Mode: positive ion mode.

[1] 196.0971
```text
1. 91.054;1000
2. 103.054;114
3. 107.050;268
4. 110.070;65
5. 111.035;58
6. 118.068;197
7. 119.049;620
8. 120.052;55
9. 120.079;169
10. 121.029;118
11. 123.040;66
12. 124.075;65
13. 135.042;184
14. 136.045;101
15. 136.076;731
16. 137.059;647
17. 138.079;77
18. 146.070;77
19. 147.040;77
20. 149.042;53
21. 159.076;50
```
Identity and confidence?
Likely Tyrosine methyl ester, COC(=O)C(N)Cc1ccc(O)cc1 (C10H13NO3, [M+H]+). RT 37 s.
Peak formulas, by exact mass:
  91.054 C7H7+ benzyl/tropylium
  103.054 C8H7+ (C2H7NO3 lost)
  107.050 C7H7O+ hydroxybenzyl
  119.049 C8H7O+ (C2H7NO2 lost)
  121.029 C7H5O2+ (C3H9NO lost)
  124.075 C7H10NO+ (C3H4O2 lost)
  136.076 C8H10NO+ tyrosine immonium
  137.059 C8H9O2+ (C2H5NO lost)
Structure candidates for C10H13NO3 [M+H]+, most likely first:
  Tyrosine methyl ester, COC(=O)C(N)Cc1ccc(O)cc1 (79%)
  none of these (21%)

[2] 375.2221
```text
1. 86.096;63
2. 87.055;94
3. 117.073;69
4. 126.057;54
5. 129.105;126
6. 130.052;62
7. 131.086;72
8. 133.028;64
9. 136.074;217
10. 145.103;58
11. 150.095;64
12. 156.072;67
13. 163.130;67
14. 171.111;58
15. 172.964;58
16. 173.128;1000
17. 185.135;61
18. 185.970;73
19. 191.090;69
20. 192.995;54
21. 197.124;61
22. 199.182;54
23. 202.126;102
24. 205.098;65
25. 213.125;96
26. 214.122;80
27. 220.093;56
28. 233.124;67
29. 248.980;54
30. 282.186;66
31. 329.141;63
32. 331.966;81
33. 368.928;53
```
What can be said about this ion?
Low-mass fragments fit 131.086 C10H11+, 87.055 C3H7N2O+. RT 74 s.

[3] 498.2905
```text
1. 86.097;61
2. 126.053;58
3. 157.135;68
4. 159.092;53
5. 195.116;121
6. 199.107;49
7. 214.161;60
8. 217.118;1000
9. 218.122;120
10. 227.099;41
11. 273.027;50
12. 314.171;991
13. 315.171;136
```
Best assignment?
Low-mass fragments fit 159.092 C10H11N2+, 86.097 C5H12N+. RT 147 s.

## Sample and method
Organism: Mus musculus
Acquired on: impact
This injection: extract: methanol-water (1:1); health: healthy; material: caecum tissue; method: C18 RP-UHPLC, Bruker Maxis Impact, positive ESI
Title: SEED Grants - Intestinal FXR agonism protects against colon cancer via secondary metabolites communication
